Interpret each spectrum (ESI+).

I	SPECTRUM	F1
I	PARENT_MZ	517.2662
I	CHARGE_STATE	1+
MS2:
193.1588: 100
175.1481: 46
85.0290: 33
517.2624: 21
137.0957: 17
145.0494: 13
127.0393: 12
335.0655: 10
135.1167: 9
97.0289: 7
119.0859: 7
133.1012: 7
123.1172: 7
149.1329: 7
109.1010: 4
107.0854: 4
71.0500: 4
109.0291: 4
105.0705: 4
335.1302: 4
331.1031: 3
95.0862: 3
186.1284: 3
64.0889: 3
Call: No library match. Candidate ion formulas, none certain: C25H41O11+ (score 0.40, explains 83%); C26H37N4O7+ (score 0.08, explains 81%). Small ions: 149.1329 C11H17+, 135.1167 C10H15+, 133.1012 C10H13+, 127.0393 C6H7O3+, 123.1172 C9H15+, 119.0859 C9H11+, 97.0289 C5H5O2+, 85.0290 C4H5O2+. tR 364 s.

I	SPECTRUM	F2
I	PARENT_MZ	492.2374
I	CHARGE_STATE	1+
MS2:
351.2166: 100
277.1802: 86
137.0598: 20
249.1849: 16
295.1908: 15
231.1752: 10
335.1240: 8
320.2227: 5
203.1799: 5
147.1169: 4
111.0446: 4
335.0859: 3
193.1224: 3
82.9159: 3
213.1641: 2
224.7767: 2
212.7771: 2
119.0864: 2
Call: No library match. Candidate ion formulas, none certain: C29H34NO6+ (score 0.08, explains 78%). tR 375 s.

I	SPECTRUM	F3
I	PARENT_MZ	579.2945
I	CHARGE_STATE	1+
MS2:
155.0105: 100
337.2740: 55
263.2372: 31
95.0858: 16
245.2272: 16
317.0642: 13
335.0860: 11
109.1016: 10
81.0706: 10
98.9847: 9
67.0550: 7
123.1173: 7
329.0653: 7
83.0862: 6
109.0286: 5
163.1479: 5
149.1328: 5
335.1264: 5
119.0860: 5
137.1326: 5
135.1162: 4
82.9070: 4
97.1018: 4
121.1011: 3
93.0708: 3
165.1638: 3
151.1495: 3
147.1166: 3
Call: Best ion formula, uncertain: C27H48O11P+. Likely class: Glycerophospholipids. tR 387 s.
Peaks: 337.2740: C21H37O3+; 335.1264: C14H24O7P+; 317.0642: C9H18O10P+; 263.2372: C18H31O+; 245.2272: C18H29+; 163.1479: C12H19+; 155.0105: C3H8O5P+; 149.1328: C11H17+; 137.1326: C10H17+; 135.1162: C10H15+; 123.1173: C9H15+; 119.0860: C9H11+; 109.1016: C8H13+; 109.0286: C6H5O2+; 98.9847: H4O4P+; 95.0858: C7H11+; 83.0862: C6H11+; 81.0706: C6H9+; 67.0550: C5H7+

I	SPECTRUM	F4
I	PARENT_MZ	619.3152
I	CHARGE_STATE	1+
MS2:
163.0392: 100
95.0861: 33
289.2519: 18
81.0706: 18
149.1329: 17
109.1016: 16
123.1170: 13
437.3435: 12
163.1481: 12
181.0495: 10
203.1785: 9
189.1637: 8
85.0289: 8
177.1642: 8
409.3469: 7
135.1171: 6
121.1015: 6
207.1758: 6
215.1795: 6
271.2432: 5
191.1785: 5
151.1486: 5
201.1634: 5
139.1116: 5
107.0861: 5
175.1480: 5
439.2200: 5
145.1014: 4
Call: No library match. No formula scored well. Small ions: 163.1481 C12H19+, 151.1486 C11H19+, 149.1329 C11H17+, 135.1171 C10H15+, 123.1170 C9H15+, 121.1015 C9H13+, 109.1016 C8H13+, 95.0861 C7H11+, 85.0289 C4H5O2+, 81.0706 C6H9+. tR 391 s.

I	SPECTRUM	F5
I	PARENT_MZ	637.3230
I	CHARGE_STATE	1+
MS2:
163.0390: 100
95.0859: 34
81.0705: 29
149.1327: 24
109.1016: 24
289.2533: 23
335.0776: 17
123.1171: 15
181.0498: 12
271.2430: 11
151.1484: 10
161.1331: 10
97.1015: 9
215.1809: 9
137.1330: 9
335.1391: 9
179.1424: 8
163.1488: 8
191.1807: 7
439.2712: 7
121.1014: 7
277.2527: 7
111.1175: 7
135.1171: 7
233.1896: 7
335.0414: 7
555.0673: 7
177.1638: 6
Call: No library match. No formula scored well. Small ions: 163.1488 C12H19+, 161.1331 C12H17+, 151.1484 C11H19+, 149.1327 C11H17+, 137.1330 C10H17+, 135.1171 C10H15+, 123.1171 C9H15+, 121.1014 C9H13+, 111.1175 C8H15+, 109.1016 C8H13+, 97.1015 C7H13+, 95.0859 C7H11+, 81.0705 C6H9+. tR 393 s.

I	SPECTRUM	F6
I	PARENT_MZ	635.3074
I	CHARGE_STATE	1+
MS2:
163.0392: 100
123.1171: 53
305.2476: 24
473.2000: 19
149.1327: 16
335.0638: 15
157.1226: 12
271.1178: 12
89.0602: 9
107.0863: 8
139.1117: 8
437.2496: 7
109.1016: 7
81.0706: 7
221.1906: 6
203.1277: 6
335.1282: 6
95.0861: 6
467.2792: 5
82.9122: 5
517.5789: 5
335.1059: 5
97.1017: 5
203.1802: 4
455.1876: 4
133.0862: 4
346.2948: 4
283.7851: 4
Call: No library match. No formula scored well. Small ions: 157.1226 C9H17O2+, 149.1327 C11H17+, 139.1117 C9H15O+, 123.1171 C9H15+, 109.1016 C8H13+, 107.0863 C8H11+, 95.0861 C7H11+, 89.0602 C4H9O2+, 81.0706 C6H9+. tR 399 s.

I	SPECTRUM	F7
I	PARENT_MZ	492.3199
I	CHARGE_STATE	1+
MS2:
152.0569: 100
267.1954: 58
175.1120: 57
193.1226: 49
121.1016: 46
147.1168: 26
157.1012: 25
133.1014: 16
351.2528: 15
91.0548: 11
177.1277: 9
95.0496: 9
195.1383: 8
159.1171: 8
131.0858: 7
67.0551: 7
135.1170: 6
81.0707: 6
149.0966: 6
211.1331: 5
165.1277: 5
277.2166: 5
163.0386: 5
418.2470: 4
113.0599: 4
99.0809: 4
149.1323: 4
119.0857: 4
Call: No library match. No formula scored well. Small ions: 165.1277 C11H17O+, 159.1171 C12H15+, 157.1012 C12H13+, 149.0966 C10H13O+, 147.1168 C11H15+, 135.1170 C10H15+, 133.1014 C10H13+, 131.0858 C10H11+, 121.1016 C9H13+, 95.0496 C6H7O+, 91.0548 C7H7+. tR 412 s.

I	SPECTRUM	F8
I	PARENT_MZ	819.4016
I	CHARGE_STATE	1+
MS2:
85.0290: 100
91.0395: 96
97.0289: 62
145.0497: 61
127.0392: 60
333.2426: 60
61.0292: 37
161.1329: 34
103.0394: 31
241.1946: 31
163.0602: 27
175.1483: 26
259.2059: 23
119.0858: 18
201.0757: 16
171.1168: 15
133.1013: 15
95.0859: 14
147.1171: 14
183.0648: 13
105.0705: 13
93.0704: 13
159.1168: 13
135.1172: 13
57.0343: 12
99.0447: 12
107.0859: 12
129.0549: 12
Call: Ion C39H63O18+, likely [M+H]+ of C39H62O18; structure open. tR 417 s.
Peaks: 333.2426: C21H33O3+; 259.2059: C18H27O+; 241.1946: C18H25+; 201.0757: C9H13O5+; 183.0648: C9H11O4+; 175.1483: C13H19+; 171.1168: C13H15+; 163.0602: C6H11O5+; 161.1329: C12H17+; 159.1168: C12H15+; 147.1171: C11H15+; 145.0497: C6H9O4+; 135.1172: C10H15+; 133.1013: C10H13+; 129.0549: C6H9O3+; 127.0392: C6H7O3+; 119.0858: C9H11+; 107.0859: C8H11+; 105.0705: C8H9+; 103.0394: C4H7O3+; 99.0447: C5H7O2+; 97.0289: C5H5O2+; 95.0859: C7H11+; 93.0704: C7H9+; 91.0395: C3H7O3+; 85.0290: C4H5O2+; 61.0292: C2H5O2+; 57.0343: C3H5O+

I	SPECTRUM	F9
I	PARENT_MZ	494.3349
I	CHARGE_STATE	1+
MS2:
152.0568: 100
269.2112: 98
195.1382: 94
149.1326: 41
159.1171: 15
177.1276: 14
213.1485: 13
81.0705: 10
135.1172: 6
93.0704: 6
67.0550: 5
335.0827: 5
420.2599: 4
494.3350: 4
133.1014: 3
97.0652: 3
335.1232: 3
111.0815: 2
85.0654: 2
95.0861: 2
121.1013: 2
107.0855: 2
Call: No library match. No formula scored well. Small ions: 159.1171 C12H15+, 149.1326 C11H17+, 135.1172 C10H15+, 93.0704 C7H9+, 81.0705 C6H9+. tR 420 s.

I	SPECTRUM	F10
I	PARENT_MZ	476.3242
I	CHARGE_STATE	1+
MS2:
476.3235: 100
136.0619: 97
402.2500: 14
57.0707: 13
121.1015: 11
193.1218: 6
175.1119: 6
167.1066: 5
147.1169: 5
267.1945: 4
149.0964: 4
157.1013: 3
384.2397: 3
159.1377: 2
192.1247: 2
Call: Best ion formula, uncertain: C25H42N5O4+. tR 431 s.
Peaks: 476.3235: precursor; 402.2500: C21H32N5O3+ (C4H10O lost); 193.1218: C12H17O2+; 175.1119: C12H15O+; 167.1066: C10H15O2+; 147.1169: C11H15+; 136.0619: C5H6N5+; 121.1015: C9H13+; 57.0707: C4H9+

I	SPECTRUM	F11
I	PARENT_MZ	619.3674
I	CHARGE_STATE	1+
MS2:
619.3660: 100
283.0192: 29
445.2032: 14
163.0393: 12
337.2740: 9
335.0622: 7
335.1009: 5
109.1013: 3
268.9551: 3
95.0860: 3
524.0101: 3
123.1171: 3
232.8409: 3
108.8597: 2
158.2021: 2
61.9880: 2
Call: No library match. No formula scored well. Small ions: 123.1171 C9H15+, 109.1013 C8H13+, 95.0860 C7H11+. tR 444 s.

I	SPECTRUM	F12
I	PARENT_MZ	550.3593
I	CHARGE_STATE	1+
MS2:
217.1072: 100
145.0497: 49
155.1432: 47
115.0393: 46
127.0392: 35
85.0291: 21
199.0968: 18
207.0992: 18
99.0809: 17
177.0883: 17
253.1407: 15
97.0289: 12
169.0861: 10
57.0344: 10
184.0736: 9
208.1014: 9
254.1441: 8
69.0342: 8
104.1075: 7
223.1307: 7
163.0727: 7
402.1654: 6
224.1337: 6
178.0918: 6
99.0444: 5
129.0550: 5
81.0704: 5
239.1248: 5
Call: Best ion formula, uncertain: C27H52NO10+. tR 452 s.
Peaks: 217.1072: C10H17O5+; 199.0968: C10H15O4+; 169.0861: C9H13O3+; 155.1432: C10H19O+; 145.0497: C6H9O4+; 129.0550: C6H9O3+; 127.0392: C6H7O3+; 115.0393: C5H7O3+; 104.1075: C5H14NO+; 99.0809: C6H11O+; 99.0444: C5H7O2+; 97.0289: C5H5O2+; 85.0291: C4H5O2+; 81.0704: C6H9+; 69.0342: C4H5O+; 57.0344: C3H5O+

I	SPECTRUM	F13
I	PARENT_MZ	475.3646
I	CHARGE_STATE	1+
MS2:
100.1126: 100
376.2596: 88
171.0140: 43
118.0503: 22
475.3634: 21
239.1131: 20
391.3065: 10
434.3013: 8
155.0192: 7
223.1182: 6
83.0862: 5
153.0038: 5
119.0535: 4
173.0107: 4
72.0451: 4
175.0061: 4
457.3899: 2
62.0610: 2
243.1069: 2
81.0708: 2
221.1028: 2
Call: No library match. No formula scored well. Small ions: 118.0503 C4H8NO3+, 100.1126 C6H14N+, 83.0862 C6H11+. tR 455 s.

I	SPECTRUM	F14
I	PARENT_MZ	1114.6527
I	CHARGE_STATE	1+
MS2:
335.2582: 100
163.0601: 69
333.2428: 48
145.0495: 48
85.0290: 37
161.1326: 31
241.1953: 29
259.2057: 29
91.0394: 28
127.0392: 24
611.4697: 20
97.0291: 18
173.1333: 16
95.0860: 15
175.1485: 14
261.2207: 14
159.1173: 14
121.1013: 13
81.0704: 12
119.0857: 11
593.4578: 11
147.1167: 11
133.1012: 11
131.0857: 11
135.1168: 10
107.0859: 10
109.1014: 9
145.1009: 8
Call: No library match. No formula scored well. Small ions: 173.1333 C13H17+, 161.1326 C12H17+, 159.1173 C12H15+, 147.1167 C11H15+, 135.1168 C10H15+, 133.1012 C10H13+, 131.0857 C10H11+, 127.0392 C6H7O3+, 121.1013 C9H13+, 119.0857 C9H11+, 109.1014 C8H13+, 107.0859 C8H11+, 97.0291 C5H5O2+, 95.0860 C7H11+, 91.0394 C3H7O3+, 85.0290 C4H5O2+, 81.0704 C6H9+. tR 456 s.

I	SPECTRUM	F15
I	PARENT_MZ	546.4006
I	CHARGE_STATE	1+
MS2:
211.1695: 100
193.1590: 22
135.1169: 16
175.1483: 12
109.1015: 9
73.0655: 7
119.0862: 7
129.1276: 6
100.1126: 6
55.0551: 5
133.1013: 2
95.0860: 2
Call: Ion C29H56NO8+, likely [M+NH4]+ of C29H52O8; structure open. A better scan would help confirm this. tR 458 s.
Candidates for C29H52O8 [M+NH4]+, with the chance of each: CCCCCCCCCc1ccc(OCCOCCOCCOCCOCCOCCOCCO)cc1 (16%); CCCCCCC(C)(C)c1ccc(OCCOCCOCCOCCOCCOCCOCCO)cc1 (13%); something else (71%)
Peaks: 211.1695: C13H23O2+; 193.1590: C13H21O+; 175.1483: C13H19+; 135.1169: C10H15+; 129.1276: C8H17O+; 119.0862: C9H11+; 109.1015: C8H13+; 73.0655: C4H9O+; 55.0551: C4H7+

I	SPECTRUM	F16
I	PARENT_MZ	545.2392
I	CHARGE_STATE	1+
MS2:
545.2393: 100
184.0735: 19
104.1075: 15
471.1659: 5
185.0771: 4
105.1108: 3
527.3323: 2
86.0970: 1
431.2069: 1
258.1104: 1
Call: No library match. No formula scored well. Small ions: 104.1075 C5H14NO+, 86.0970 C5H12N+. Commonly read as 104.1075 (choline), though other structures fit. tR 464 s.

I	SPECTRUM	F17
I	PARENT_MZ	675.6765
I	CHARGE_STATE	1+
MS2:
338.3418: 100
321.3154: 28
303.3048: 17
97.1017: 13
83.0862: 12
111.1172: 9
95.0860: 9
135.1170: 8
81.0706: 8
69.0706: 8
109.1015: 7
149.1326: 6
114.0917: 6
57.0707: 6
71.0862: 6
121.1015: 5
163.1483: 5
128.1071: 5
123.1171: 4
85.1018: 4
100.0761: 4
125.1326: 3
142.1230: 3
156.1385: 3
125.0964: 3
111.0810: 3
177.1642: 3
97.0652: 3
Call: Best ion formula, uncertain: C44H87N2O2+. tR 479 s.
Peaks: 338.3418: C22H44NO+; 321.3154: C22H41O+; 303.3048: C22H39+; 163.1483: C12H19+; 149.1326: C11H17+; 135.1170: C10H15+; 128.1071: C7H14NO+; 121.1015: C9H13+; 114.0917: C6H12NO+; 111.1172: C8H15+; 109.1015: C8H13+; 97.1017: C7H13+; 95.0860: C7H11+; 83.0862: C6H11+; 81.0706: C6H9+; 71.0862: C5H11+; 69.0706: C5H9+; 57.0707: C4H9+

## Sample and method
Organism or sample type: Anemone
Mass spectrometer: Orbitrap Fusion
Setting: botanical garden, adult live plants
Material: leaf
Project: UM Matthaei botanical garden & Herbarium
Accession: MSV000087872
